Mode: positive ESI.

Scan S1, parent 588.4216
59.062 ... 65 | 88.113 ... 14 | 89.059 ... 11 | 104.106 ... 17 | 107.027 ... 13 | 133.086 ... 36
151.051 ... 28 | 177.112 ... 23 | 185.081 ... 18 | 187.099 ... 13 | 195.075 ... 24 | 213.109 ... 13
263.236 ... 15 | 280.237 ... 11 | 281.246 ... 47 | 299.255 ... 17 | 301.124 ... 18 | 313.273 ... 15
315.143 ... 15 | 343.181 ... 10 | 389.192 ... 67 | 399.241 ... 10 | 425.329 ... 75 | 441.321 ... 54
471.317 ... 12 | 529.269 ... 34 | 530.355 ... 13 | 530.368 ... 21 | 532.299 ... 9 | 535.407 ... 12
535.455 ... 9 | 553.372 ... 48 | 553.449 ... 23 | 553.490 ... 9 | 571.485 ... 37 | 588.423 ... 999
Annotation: Small ions: 104.106 C5H14NO+, 89.059 C4H9O2+. Often a marker: 104.106 (choline); isomers are possible. Retention time: 167 s.

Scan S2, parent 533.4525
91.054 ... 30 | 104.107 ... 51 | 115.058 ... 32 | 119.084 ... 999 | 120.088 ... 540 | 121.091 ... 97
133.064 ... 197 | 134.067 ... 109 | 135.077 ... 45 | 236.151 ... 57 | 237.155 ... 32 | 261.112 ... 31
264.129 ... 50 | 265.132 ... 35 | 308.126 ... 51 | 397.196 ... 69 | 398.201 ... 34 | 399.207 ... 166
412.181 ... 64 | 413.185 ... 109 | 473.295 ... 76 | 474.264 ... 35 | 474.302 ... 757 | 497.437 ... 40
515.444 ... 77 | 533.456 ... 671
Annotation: Tentative composition C34H61O4+. This scan alone may not settle the call. Retention time: 171 s.

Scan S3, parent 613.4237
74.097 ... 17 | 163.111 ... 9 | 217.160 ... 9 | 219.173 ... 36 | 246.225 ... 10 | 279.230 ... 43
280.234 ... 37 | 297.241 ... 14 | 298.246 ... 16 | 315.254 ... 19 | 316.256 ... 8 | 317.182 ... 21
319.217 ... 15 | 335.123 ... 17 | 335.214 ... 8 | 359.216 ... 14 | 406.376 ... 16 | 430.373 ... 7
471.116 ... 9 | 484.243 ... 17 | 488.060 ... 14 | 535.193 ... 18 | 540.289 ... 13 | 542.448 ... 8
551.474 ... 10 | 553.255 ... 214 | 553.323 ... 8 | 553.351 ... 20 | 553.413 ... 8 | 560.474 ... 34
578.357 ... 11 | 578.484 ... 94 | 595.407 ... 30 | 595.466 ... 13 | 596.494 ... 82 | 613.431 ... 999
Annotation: Losses from the precursor: H2O to 595.407. Small ions: 74.097 C4H12N+. Retention time: 172 s.

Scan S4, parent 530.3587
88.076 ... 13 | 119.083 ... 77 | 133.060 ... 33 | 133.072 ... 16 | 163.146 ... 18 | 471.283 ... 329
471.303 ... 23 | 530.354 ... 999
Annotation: Losses from the precursor: C3H9N to 471.283. Tentative composition C26H54NNaO6P+. Likely class: Glycerophospholipids. Estimated probability 0.82. Retention time: 174 s.
Candidates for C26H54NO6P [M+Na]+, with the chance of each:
- 0.22 CCCCCCCCCCCCCCCCCC1OCC(COP(=O)([O-])OCC[N+](C)(C)C)O1
- 0.08 CCCCCCCCCCCCCCCCOCC(COP(=O)([O-])CC[N+](C)(C)C)OC(C)=O
- 0.08 2-acetyloxynonadecyl 2-(trimethylazaniumyl)ethyl phosphate, CCCCCCCCCCCCCCCCCC(COP(=O)([O-])OCC[N+](C)(C)C)OC(C)=O
- 0.62 something else

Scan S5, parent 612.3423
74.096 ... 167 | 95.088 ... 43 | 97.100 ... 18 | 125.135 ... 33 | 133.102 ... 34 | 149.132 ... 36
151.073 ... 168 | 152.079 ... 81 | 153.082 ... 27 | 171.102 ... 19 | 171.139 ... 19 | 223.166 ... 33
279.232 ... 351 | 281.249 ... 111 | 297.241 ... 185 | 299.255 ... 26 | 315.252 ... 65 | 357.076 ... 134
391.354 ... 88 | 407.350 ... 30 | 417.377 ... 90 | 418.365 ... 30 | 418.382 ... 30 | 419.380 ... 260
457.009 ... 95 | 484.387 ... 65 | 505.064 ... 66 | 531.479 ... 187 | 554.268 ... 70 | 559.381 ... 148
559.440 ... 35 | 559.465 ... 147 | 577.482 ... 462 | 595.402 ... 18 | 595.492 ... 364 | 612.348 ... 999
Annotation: Small ions: 149.132 C11H17+, 133.102 C10H13+, 74.096 C4H12N+. Retention time: 177 s.

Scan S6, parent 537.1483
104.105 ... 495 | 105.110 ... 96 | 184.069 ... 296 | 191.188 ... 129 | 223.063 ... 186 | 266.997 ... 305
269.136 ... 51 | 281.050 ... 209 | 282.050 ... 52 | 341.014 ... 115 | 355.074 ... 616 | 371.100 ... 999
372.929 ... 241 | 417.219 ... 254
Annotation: Reads as siloxane background ion. Estimated probability 0.95. Retention time: 181 s.

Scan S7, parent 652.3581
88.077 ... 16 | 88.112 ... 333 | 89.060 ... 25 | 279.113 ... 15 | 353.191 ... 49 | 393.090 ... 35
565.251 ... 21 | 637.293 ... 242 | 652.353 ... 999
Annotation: Small ions: 89.060 C4H9O2+, 88.112 C5H14N+. Retention time: 207 s.

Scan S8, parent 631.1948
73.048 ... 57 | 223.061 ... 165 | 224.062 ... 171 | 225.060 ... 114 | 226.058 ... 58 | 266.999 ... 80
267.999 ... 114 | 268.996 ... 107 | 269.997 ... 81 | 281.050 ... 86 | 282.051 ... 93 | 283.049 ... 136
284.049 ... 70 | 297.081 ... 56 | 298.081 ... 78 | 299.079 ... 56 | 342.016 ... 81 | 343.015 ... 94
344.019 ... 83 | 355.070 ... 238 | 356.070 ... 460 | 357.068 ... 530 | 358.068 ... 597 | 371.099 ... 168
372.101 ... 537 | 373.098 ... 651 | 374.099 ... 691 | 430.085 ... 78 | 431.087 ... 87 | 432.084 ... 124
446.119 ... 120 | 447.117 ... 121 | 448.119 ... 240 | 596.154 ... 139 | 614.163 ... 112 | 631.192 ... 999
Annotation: Losses from the precursor: NH3 to 614.163, H2O + NH3 to 596.154. Retention time: 234 s.

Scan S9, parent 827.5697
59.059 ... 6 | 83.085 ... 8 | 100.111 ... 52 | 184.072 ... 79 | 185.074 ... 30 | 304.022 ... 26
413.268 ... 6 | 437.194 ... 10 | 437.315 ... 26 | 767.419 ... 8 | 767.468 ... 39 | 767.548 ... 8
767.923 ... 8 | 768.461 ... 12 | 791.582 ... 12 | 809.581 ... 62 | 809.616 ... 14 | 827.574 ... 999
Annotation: Small ions: 100.111 C6H14N+, 83.085 C6H11+. Retention time: 257 s.

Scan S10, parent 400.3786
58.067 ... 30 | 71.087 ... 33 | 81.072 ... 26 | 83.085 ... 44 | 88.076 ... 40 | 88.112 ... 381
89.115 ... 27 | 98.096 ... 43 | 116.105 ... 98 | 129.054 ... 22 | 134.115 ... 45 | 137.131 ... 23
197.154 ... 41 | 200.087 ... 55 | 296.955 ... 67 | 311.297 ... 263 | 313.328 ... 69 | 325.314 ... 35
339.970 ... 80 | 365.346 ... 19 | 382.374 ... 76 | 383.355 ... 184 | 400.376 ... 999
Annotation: Tentative composition C24H50NO3+. Retention time: 266 s.

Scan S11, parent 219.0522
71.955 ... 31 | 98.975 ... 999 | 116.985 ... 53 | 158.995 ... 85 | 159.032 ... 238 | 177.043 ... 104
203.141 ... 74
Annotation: Reads as metal adduct ion. Estimated probability 0.60. Retention time: 268 s.

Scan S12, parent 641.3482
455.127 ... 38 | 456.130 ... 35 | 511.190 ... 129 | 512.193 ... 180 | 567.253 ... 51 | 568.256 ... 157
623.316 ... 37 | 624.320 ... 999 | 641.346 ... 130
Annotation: Losses from the precursor: NH3 to 624.320. Retention time: 282 s.

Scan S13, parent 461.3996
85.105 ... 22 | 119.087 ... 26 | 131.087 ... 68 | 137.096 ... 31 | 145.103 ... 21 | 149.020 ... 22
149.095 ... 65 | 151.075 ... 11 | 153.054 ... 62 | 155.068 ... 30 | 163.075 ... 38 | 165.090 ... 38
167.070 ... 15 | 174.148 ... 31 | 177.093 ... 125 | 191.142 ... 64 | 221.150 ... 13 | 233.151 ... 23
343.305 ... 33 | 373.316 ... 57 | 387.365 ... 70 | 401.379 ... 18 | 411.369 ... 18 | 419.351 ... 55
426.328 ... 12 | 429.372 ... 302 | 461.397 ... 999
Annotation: Losses from the precursor: CH4O to 429.372, C3H6 to 419.351. Main product ions: 429.372 C29H49O2+, 149.095 C10H13O+. Tentative composition C30H53O3+. Estimated probability 0.79. Retention time: 310 s.
Candidates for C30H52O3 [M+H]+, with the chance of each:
- 0.09 COC1(OC)CCC2(C)C(C1)C(=O)CC1C2CCC2(C)C(C(C)CCC(C)C(C)C)CCC12
- 0.09 COCc1c(C)c(C)c(O)c2c1OC(C)(CCCC(C)CCCC(C)CCCC(C)C)CC2
- 0.08 COC(C)(CCCC(C)CCCC(C)CCCC(C)C)CCC1=C(C)C(=O)C(C)=C(C)C1=O
- 0.06 COCc1c(C)c2c(c(C)c1O)CCC(C)(CCCC(C)CCCC(C)CCCC(C)C)O2
- 0.68 something else

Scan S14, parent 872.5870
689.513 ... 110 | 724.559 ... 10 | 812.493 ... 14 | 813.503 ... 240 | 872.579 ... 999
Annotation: Probably PC 40:6;O, C48H84NO9P, as [M+Na]+. Estimated probability 0.83. Retention time: 329 s.

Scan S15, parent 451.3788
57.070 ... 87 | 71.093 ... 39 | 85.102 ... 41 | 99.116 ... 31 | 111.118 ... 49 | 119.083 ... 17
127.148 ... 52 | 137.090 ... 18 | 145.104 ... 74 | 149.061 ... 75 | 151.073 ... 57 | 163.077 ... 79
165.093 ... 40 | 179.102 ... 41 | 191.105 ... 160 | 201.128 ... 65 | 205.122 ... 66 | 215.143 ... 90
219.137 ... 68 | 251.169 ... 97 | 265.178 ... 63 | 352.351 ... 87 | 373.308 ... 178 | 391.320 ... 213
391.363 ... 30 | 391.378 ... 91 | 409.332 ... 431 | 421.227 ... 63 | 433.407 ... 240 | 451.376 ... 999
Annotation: Losses from the precursor: C3H6 to 409.332. Assigned ions: 409.332 C25H45O4+, 391.320 C25H43O3+. Tentative composition C28H51O4+. Estimated probability 0.54. Retention time: 334 s.

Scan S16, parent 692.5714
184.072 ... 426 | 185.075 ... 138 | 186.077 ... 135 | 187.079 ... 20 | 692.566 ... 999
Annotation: A weak lead: SM 32:1;O2, C37H75N2O6P, [M+NH4]+. This ion alone may not settle the call. Estimated probability 0.63. Retention time: 334 s.

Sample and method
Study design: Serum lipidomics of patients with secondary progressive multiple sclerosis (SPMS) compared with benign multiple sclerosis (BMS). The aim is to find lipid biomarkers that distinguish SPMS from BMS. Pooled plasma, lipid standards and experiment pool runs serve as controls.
Preparation in this study: Serum lipid extraction.
This injection: method: LC-QTOF positive mode; run type: pooled QC
Study: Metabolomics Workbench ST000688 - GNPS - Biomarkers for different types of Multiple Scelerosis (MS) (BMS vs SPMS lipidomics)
